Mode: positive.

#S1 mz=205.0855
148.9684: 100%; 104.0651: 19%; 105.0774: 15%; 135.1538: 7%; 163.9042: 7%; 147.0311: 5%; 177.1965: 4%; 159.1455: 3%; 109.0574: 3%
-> Best ion formula, uncertain: C12H13O3+. A better scan would help confirm this. Much of the strong signal is not assigned to this ion. Eluted at 30.6 min.

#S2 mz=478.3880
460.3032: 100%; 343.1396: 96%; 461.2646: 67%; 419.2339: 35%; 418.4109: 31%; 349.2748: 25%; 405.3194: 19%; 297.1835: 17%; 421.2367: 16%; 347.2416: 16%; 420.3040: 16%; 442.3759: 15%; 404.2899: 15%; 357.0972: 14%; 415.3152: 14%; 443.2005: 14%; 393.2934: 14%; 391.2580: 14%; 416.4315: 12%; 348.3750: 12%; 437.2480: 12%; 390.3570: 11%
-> Best ion formula, uncertain: C29H52NO4+. Much of the strong signal is not assigned to this ion. Eluted at 30.4 min.

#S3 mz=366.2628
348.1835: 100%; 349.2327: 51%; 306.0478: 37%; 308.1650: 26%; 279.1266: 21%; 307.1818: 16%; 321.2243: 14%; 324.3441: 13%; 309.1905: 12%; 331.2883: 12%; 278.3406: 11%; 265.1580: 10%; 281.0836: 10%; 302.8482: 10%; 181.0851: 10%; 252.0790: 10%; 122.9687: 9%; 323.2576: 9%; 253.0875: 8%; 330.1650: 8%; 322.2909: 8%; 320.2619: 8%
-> Best ion formula, uncertain: C21H36NO4+. Much of the strong signal is not assigned to this ion. Eluted at 30.1 min.

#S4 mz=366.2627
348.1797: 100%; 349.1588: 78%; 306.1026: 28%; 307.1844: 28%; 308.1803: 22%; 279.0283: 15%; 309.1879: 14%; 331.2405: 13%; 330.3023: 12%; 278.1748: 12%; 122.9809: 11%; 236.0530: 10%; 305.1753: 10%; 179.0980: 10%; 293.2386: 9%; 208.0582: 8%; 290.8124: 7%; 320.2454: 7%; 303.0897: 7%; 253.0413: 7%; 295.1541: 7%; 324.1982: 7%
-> Best ion formula, uncertain: C21H36NO4+. A better scan would help confirm this. Much of the strong signal is not assigned to this ion. Eluted at 30.7 min.

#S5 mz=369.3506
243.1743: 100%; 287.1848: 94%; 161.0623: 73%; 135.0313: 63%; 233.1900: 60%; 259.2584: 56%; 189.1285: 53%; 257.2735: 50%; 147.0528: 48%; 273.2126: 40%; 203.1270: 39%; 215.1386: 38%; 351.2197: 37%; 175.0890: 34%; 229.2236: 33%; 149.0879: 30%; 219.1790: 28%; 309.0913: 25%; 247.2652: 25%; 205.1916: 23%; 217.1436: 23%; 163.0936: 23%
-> Composition C27H45+; not identified further. A better scan would help confirm this. Much of the strong signal is not assigned to this ion. Eluted at 30.7 min.

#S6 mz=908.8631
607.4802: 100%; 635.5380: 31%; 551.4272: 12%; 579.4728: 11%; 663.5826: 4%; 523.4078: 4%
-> Composition C57H114NO6+; not identified further. A better scan would help confirm this. Much of the strong signal is not assigned to this ion. Eluted at 30.0 min.

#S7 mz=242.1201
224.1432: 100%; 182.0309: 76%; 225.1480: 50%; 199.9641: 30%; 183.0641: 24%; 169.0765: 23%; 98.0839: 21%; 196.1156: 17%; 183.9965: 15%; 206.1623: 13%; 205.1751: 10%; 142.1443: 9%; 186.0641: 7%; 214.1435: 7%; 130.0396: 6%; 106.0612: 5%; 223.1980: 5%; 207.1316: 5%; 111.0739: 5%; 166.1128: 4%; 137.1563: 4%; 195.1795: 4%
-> Mass differences fit CH2O2 to 196.1156. Eluted at 30.0 min.

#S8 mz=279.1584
149.0233: 100% C8H5O3+; 279.1570: 4% precursor
-> Ion C16H23O4+, likely [M+H]+ of C16H22O4; structure open. Likely class: Benzene and substituted derivatives. Confidence 0.80. Eluted at 30.4 min.
Structure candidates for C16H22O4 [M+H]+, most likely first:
  0.27 Dibutyl phthalate, CCCCOC(=O)c1ccccc1C(=O)OCCCC
  0.06 Diisobutyl phthalate, CC(C)COC(=O)c1ccccc1C(=O)OCC(C)C
  0.05 Octyl hydrogen phthalate, CCCCCCCCOC(=O)c1ccccc1C(=O)O
  0.62 none of these

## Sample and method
Instrument: LTQ Velos ETD
Method: LC-MS/MS lipidomics, positive mode
Run type: pooled QC
Project: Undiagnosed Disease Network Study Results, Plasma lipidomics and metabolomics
